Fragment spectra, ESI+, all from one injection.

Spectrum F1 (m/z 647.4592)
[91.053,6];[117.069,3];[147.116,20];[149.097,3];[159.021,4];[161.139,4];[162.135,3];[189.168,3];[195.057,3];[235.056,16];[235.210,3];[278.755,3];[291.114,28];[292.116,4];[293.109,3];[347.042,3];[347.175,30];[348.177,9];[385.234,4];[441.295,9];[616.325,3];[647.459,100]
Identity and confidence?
C42H64O3P+; most likely C42H63O3P as [M+H]+. No structure assigned. Class: Benzene and substituted derivatives. This scan alone may not settle the call. RT = 9.1 min.
Fragment ions: 647.459 = C42H64O3P+ precursor; 347.175 = C20H28O3P+; 291.114 = C16H20O3P+; 159.021 = C6H8O3P+; 147.116 = C11H15+; 91.053 = C7H7+
Chance of each structure for C42H63O3P [M+H]+: Irgafos 168, CC(C)(C)c1ccc(OP(Oc2ccc(C(C)(C)C)cc2C(C)(C)C)Oc2ccc(C(C)(C)C)cc2C(C)(C)C)c(C(C)(C)C)c1: 0.30; tris(3,5-ditert-butylphenyl) phosphite, CC(C)(C)c1cc(OP(Oc2cc(C(C)(C)C)cc(C(C)(C)C)c2)Oc2cc(C(C)(C)C)cc(C(C)(C)C)c2)cc(C(C)(C)C)c1: 0.06; not listed: 0.64

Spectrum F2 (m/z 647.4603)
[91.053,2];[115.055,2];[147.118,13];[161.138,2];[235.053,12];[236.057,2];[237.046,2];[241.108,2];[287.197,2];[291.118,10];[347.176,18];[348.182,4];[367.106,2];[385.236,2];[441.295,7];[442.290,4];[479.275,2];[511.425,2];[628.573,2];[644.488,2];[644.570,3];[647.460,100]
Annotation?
Ion formula probably C42H64O3P+. This scan alone may not settle the call. RT = 9.1 min

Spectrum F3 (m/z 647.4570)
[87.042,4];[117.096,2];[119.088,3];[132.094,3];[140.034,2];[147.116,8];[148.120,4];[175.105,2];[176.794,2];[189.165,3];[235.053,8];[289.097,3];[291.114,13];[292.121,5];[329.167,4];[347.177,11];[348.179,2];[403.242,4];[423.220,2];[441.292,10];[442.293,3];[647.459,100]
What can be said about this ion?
Ion formula probably C42H64O3P+. This scan alone may not settle the call. RT = 9.1 min

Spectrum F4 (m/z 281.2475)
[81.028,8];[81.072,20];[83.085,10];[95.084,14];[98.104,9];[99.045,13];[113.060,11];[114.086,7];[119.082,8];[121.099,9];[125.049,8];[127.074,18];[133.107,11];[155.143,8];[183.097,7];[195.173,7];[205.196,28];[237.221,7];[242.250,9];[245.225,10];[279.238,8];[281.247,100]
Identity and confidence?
Composition C18H33O2+; not identified further. RT = 9.1 min

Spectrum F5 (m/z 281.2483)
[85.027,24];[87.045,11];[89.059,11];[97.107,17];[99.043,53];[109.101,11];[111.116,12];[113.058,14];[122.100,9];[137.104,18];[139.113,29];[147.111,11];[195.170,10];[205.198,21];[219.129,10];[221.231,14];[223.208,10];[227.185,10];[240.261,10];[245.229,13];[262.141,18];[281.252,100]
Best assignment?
Not annotated. RT = 9.1 min

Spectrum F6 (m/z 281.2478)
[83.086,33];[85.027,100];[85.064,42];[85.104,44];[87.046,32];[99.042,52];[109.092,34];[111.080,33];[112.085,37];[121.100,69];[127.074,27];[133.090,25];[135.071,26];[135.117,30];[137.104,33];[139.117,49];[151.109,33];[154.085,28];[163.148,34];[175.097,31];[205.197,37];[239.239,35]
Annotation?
No confident match or formula. RT = 9.2 min

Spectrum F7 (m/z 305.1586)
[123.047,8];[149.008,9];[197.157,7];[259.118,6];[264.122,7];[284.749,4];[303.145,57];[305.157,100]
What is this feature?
Formula candidates: C14H25O7+ 0.23. Losses from the precursor: C2H6O to 259.118. RT = 9.2 min

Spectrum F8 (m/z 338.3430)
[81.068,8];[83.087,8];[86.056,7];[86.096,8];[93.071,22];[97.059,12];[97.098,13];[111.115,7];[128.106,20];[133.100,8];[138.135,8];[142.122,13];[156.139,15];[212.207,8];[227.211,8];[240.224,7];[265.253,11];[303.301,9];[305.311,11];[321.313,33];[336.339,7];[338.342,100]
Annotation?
A weak lead: FA 22:1 amide, C22H43NO, [M+H]+. RT = 9.2 min

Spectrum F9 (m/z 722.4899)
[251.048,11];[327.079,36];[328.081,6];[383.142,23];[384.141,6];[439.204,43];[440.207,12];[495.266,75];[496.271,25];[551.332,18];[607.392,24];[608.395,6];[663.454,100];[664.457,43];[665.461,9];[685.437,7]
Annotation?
Ion formula probably C44H69NO5P+. RT = 9.3 min.
Fragment ions: 663.454 = C42H64O4P+ loss of C2H5NO; 607.392 = C38H56O4P+; 495.266 = C30H40O4P+; 439.204 = C26H32O4P+

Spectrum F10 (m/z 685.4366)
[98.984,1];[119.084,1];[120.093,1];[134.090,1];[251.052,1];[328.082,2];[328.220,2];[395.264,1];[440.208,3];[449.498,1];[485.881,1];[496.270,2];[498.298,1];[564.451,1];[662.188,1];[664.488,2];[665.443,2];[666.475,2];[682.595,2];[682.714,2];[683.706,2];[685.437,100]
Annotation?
Composition C42H63NaO4P+; not identified further. Another ion of the same compound would help confirm this. RT = 9.3 min

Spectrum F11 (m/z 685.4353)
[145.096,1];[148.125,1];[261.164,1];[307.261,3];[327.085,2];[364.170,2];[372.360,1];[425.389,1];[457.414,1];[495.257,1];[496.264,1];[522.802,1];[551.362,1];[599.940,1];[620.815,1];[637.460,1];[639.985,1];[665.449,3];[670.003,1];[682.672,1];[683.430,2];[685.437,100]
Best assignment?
Ion formula probably C42H63NaO4P+. Another ion of the same compound would help confirm this. RT = 9.3 min

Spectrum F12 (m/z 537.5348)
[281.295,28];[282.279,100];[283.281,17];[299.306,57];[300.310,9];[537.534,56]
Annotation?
[M+H]+ of C34H68N2O2; a weak lead is N-[2-(hexadecanoylamino)ethyl]hexadecanamide, CCCCCCCCCCCCCCCC(=O)NCCNC(=O)CCCCCCCCCCCCCCC or something close to it. Class: Fatty Acyls. RT = 9.4 min.
Fragment ions: 537.534 = C34H69N2O2+ precursor; 299.306 = C18H39N2O+; 282.279 = C18H36NO+; 281.295 = C18H37N2+
Chance of each structure for C34H68N2O2 [M+H]+: N-[2-(hexadecanoylamino)ethyl]hexadecanamide, CCCCCCCCCCCCCCCC(=O)NCCNC(=O)CCCCCCCCCCCCCCC: 0.68; not listed: 0.32

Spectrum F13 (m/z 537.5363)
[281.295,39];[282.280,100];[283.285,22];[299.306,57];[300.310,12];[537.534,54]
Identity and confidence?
[M+H]+ of C34H68N2O2; a weak lead is N-[2-(hexadecanoylamino)ethyl]hexadecanamide, CCCCCCCCCCCCCCCC(=O)NCCNC(=O)CCCCCCCCCCCCCCC or something close to it. Class: Fatty Acyls. RT = 9.4 min.
Fragment ions: 537.534 = C34H69N2O2+ precursor; 299.306 = C18H39N2O+; 282.280 = C18H36NO+; 281.295 = C18H37N2+
Chance of each structure for C34H68N2O2 [M+H]+: N-[2-(hexadecanoylamino)ethyl]hexadecanamide, CCCCCCCCCCCCCCCC(=O)NCCNC(=O)CCCCCCCCCCCCCCC: 0.68; not listed: 0.32

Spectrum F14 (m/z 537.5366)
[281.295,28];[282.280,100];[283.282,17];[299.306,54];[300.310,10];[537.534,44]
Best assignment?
[M+H]+ of C34H68N2O2; a weak lead is N-[2-(hexadecanoylamino)ethyl]hexadecanamide, CCCCCCCCCCCCCCCC(=O)NCCNC(=O)CCCCCCCCCCCCCCC or something close to it. Class: Fatty Acyls. RT = 9.4 min.
Fragment ions: 537.534 = C34H69N2O2+ precursor; 299.306 = C18H39N2O+; 282.280 = C18H36NO+; 281.295 = C18H37N2+
Chance of each structure for C34H68N2O2 [M+H]+: N-[2-(hexadecanoylamino)ethyl]hexadecanamide, CCCCCCCCCCCCCCCC(=O)NCCNC(=O)CCCCCCCCCCCCCCC: 0.68; not listed: 0.32

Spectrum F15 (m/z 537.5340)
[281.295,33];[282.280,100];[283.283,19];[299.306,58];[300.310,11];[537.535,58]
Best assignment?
[M+H]+ of C34H68N2O2; a weak lead is N-[2-(hexadecanoylamino)ethyl]hexadecanamide, CCCCCCCCCCCCCCCC(=O)NCCNC(=O)CCCCCCCCCCCCCCC or something close to it. Class: Fatty Acyls. RT = 9.4 min.
Fragment ions: 537.535 = C34H69N2O2+ precursor; 299.306 = C18H39N2O+; 282.280 = C18H36NO+; 281.295 = C18H37N2+
Chance of each structure for C34H68N2O2 [M+H]+: N-[2-(hexadecanoylamino)ethyl]hexadecanamide, CCCCCCCCCCCCCCCC(=O)NCCNC(=O)CCCCCCCCCCCCCCC: 0.68; not listed: 0.32

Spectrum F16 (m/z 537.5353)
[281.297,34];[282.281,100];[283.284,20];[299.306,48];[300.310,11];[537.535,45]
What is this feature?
[M+H]+ of C34H68N2O2; a weak lead is N-[2-(hexadecanoylamino)ethyl]hexadecanamide, CCCCCCCCCCCCCCCC(=O)NCCNC(=O)CCCCCCCCCCCCCCC or something close to it. Class: Fatty Acyls. RT = 9.5 min.
Fragment ions: 537.535 = C34H69N2O2+ precursor; 299.306 = C18H39N2O+; 282.281 = C18H36NO+; 281.297 = C18H37N2+
Chance of each structure for C34H68N2O2 [M+H]+: N-[2-(hexadecanoylamino)ethyl]hexadecanamide, CCCCCCCCCCCCCCCC(=O)NCCNC(=O)CCCCCCCCCCCCCCC: 0.68; not listed: 0.32

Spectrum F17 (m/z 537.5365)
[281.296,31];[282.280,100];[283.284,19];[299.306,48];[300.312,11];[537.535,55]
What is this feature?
[M+H]+ of C34H68N2O2; a weak lead is N-[2-(hexadecanoylamino)ethyl]hexadecanamide, CCCCCCCCCCCCCCCC(=O)NCCNC(=O)CCCCCCCCCCCCCCC or something close to it. Class: Fatty Acyls. RT = 9.5 min.
Fragment ions: 537.535 = C34H69N2O2+ precursor; 299.306 = C18H39N2O+; 282.280 = C18H36NO+; 281.296 = C18H37N2+
Chance of each structure for C34H68N2O2 [M+H]+: N-[2-(hexadecanoylamino)ethyl]hexadecanamide, CCCCCCCCCCCCCCCC(=O)NCCNC(=O)CCCCCCCCCCCCCCC: 0.68; not listed: 0.32

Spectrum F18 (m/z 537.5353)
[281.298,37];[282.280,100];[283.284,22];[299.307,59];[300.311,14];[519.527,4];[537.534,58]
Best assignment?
[M+H]+ of C34H68N2O2; a weak lead is N-[2-(hexadecanoylamino)ethyl]hexadecanamide, CCCCCCCCCCCCCCCC(=O)NCCNC(=O)CCCCCCCCCCCCCCC or something close to it. Class: Fatty Acyls. RT = 9.5 min.
Fragment ions: 537.534 = C34H69N2O2+ precursor; 519.527 = C34H67N2O+ loss of H2O; 299.307 = C18H39N2O+; 282.280 = C18H36NO+
Chance of each structure for C34H68N2O2 [M+H]+: N-[2-(hexadecanoylamino)ethyl]hexadecanamide, CCCCCCCCCCCCCCCC(=O)NCCNC(=O)CCCCCCCCCCCCCCC: 0.68; not listed: 0.32

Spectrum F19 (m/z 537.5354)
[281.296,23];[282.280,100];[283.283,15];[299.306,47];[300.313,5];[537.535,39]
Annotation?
[M+H]+ of C34H68N2O2; a weak lead is N-[2-(hexadecanoylamino)ethyl]hexadecanamide, CCCCCCCCCCCCCCCC(=O)NCCNC(=O)CCCCCCCCCCCCCCC or something close to it. Class: Fatty Acyls. RT = 9.5 min.
Fragment ions: 537.535 = C34H69N2O2+ precursor; 299.306 = C18H39N2O+; 282.280 = C18H36NO+; 281.296 = C18H37N2+
Chance of each structure for C34H68N2O2 [M+H]+: N-[2-(hexadecanoylamino)ethyl]hexadecanamide, CCCCCCCCCCCCCCCC(=O)NCCNC(=O)CCCCCCCCCCCCCCC: 0.68; not listed: 0.32

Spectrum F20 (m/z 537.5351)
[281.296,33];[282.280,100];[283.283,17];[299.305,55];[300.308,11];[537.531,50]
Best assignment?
[M+H]+ of C34H68N2O2; a weak lead is N-[2-(hexadecanoylamino)ethyl]hexadecanamide, CCCCCCCCCCCCCCCC(=O)NCCNC(=O)CCCCCCCCCCCCCCC or something close to it. Class: Fatty Acyls. RT = 9.5 min.
Fragment ions: 537.531 = C34H69N2O2+ precursor; 299.305 = C18H39N2O+; 282.280 = C18H36NO+; 281.296 = C18H37N2+
Chance of each structure for C34H68N2O2 [M+H]+: N-[2-(hexadecanoylamino)ethyl]hexadecanamide, CCCCCCCCCCCCCCCC(=O)NCCNC(=O)CCCCCCCCCCCCCCC: 0.68; not listed: 0.32

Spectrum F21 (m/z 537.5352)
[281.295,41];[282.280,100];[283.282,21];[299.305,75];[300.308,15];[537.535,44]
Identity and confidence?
[M+H]+ of C34H68N2O2; a weak lead is N-[2-(hexadecanoylamino)ethyl]hexadecanamide, CCCCCCCCCCCCCCCC(=O)NCCNC(=O)CCCCCCCCCCCCCCC or something close to it. Class: Fatty Acyls. This scan alone may not settle the call. RT = 9.5 min.
Fragment ions: 537.535 = C34H69N2O2+ precursor; 299.305 = C18H39N2O+; 282.280 = C18H36NO+; 281.295 = C18H37N2+
Chance of each structure for C34H68N2O2 [M+H]+: N-[2-(hexadecanoylamino)ethyl]hexadecanamide, CCCCCCCCCCCCCCCC(=O)NCCNC(=O)CCCCCCCCCCCCCCC: 0.63; not listed: 0.37

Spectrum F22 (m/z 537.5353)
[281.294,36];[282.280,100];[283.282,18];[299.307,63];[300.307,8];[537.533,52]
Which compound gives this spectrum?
[M+H]+ of C34H68N2O2; a weak lead is N-[2-(hexadecanoylamino)ethyl]hexadecanamide, CCCCCCCCCCCCCCCC(=O)NCCNC(=O)CCCCCCCCCCCCCCC or something close to it. Class: Fatty Acyls. RT = 9.5 min.
Fragment ions: 537.533 = C34H69N2O2+ precursor; 299.307 = C18H39N2O+; 282.280 = C18H36NO+; 281.294 = C18H37N2+
Chance of each structure for C34H68N2O2 [M+H]+: N-[2-(hexadecanoylamino)ethyl]hexadecanamide, CCCCCCCCCCCCCCCC(=O)NCCNC(=O)CCCCCCCCCCCCCCC: 0.68; not listed: 0.32

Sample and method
Mass spectrometer: maXis
Run type: blank
Method: RP C18 LC-MS/MS positive, maXis qTOF
Data set: AMG 500 antibiotics 09222016
